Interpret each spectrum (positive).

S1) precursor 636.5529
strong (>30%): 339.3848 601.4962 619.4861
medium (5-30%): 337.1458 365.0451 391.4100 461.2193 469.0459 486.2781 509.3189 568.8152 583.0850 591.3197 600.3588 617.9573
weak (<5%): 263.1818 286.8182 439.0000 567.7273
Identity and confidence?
Ion formula probably C39H74NO5+. This scan alone may not settle the call. Much of the strong signal is not assigned to this ion. Eluted at 1.9 min.

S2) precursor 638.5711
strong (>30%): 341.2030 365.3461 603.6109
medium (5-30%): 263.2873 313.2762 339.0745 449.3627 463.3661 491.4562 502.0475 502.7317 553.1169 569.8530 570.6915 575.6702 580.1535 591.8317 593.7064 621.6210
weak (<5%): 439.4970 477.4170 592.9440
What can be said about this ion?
Ion formula probably C39H76NO5+. Much of the strong signal is not assigned to this ion. Eluted at 8.1 min.

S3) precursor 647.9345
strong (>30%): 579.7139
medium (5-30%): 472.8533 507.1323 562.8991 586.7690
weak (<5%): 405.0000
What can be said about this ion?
Likely inorganic or metal-containing ion. Confidence 0.65. Eluted at 8.5 min.

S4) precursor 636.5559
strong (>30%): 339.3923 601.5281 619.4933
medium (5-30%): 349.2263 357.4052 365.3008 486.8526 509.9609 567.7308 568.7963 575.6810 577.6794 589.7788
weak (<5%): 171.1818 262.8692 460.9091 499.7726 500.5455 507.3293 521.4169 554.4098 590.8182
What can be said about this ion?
Ion formula probably C39H74NO5+. Much of the strong signal is not assigned to this ion. Eluted at 8.8 min.

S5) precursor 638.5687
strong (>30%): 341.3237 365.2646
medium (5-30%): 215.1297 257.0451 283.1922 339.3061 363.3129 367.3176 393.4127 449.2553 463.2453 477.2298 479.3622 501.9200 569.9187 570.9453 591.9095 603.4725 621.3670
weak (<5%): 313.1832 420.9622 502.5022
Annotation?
Ion formula probably C39H76NO5+. Eluted at 8.9 min.
Assigned peaks: 393.4127 C27H53O+; 367.3176 C23H43O3+; 341.3237 C25H41+; 339.3061 C25H39+; 283.1922 C16H27O4+; 215.1297 C11H19O4+

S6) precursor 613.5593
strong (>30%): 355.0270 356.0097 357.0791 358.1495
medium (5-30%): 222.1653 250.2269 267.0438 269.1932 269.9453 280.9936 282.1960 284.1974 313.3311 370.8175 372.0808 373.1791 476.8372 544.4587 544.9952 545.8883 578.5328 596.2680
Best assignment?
Ion formula probably C37H74NO5+. What was isolated is the M+1 isotope of that ion. Eluted at 9.5 min.

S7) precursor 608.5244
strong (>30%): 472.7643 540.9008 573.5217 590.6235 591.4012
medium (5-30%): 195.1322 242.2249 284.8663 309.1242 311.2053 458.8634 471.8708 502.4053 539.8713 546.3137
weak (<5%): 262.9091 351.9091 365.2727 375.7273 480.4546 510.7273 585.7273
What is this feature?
Likely inorganic or metal-containing ion. Confidence 0.65. Eluted at 10.2 min.

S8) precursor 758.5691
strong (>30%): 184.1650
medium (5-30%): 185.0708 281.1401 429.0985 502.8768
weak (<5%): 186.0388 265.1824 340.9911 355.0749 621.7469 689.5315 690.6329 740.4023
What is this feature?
Ion formula probably C42H81NO8P+. Much of the strong signal is not assigned to this ion. Eluted at 11.6 min.

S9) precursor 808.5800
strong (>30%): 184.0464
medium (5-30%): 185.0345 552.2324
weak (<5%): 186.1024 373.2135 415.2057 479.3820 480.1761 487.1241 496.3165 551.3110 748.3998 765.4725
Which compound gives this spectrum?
Ion formula probably C46H81NO8P+. What was isolated is the M+2 isotope of that ion. Eluted at 13.1 min.

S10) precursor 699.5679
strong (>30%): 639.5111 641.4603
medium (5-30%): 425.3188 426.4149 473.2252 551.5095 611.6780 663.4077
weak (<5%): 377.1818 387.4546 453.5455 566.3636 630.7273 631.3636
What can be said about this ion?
Ion formula probably C43H75N2O5+. Another ion of the same compound would help confirm this. Confidence 0.53. Eluted at 15.8 min.
Assigned peaks: 639.5111 C40H67N2O4+ loss of C3H8O; 551.5095 C34H67N2O3+; 425.3188 C27H41N2O2+

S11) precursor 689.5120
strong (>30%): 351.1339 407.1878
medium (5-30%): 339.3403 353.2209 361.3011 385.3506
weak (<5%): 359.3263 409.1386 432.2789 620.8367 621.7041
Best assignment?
Ion formula probably C43H70NaO5+. Another ion of the same compound would help confirm this. Eluted at 16.0 min.

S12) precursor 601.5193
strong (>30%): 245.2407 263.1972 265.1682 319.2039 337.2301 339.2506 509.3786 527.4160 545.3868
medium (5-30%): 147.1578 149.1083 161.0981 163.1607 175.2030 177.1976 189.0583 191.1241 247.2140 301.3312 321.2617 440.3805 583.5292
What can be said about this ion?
Ion formula probably C39H69O4+. Much of the strong signal is not assigned to this ion. Eluted at 16.9 min.

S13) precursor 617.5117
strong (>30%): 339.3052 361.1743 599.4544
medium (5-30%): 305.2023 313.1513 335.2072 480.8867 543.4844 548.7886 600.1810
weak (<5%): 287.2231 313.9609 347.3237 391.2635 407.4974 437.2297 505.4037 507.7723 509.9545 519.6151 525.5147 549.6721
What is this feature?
Ion formula probably C37H70NaO5+. Another ion of the same compound would help confirm this. Much of the strong signal is not assigned to this ion. Eluted at 17.3 min.

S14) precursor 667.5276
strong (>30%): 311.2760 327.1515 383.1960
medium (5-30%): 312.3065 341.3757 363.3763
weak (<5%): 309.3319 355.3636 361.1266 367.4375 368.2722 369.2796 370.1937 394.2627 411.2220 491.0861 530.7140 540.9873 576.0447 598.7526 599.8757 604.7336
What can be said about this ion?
Ion formula probably C41H72NaO5+. Another ion of the same compound would help confirm this. Much of the strong signal is not assigned to this ion. Eluted at 17.5 min.

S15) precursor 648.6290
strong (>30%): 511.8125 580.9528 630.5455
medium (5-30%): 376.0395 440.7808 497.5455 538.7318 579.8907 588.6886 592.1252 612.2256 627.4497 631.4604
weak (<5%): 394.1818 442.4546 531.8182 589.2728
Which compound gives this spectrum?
Likely inorganic or metal-containing ion. Confidence 0.65. Eluted at 19.4 min.

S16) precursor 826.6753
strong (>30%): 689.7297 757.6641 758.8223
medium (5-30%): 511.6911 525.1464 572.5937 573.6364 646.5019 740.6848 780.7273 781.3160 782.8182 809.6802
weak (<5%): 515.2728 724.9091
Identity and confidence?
Ion formula probably C48H92NO9+. Much of the strong signal is not assigned to this ion. Eluted at 19.6 min.

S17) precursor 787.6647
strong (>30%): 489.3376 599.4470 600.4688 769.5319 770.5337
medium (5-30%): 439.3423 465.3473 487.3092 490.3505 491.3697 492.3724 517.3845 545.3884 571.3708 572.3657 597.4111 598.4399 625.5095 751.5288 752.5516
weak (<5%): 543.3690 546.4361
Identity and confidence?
Ion formula probably C49H88NO6+. What was isolated is the M+1 isotope of that ion. Eluted at 20.5 min.

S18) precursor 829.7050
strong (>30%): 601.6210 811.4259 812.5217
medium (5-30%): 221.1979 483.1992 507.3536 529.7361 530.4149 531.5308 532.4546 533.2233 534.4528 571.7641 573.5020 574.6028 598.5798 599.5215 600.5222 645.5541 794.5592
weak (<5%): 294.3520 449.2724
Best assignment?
Ion formula probably C51H93N2O6+. Another ion of the same compound would help confirm this. Much of the strong signal is not assigned to this ion. Eluted at 21.2 min.

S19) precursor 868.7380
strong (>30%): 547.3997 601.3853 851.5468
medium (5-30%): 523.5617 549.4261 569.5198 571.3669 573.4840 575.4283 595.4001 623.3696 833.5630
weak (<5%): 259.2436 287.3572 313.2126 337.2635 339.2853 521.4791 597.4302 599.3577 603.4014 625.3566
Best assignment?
Ion formula probably C55H98NO6+. Much of the strong signal is not assigned to this ion. Eluted at 22.8 min.

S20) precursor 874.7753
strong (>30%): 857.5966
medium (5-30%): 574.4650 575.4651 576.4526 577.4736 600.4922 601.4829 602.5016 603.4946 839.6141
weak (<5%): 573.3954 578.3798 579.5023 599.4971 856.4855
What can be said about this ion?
Ion formula probably C55H102NO6+. What was isolated is the M+2 isotope of that ion. Eluted at 23.7 min.

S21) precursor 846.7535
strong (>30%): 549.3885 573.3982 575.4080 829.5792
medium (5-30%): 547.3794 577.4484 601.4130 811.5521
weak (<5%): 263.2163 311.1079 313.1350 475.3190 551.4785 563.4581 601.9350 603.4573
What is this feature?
Ion formula probably C53H100NO6+. Much of the strong signal is not assigned to this ion. Eluted at 24.1 min.

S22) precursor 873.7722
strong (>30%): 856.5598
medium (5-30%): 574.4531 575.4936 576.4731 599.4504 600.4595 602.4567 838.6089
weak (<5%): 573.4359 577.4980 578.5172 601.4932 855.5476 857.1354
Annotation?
Ion formula probably C55H102NO6+. What was isolated is the M+1 isotope of that ion. Eluted at 24.2 min.

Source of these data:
Source: Mus musculus
Instrument: LTQ-FT Thermo Scientific
Method: TG positive mode LC-MS, LTQ ion trap
Genotype: wild type
Material: hepatocyte lipid droplets
Treatment: fasted, normal chow diet
Title: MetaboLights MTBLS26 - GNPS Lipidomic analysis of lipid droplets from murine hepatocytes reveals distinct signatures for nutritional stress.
Tags: murine
Accession: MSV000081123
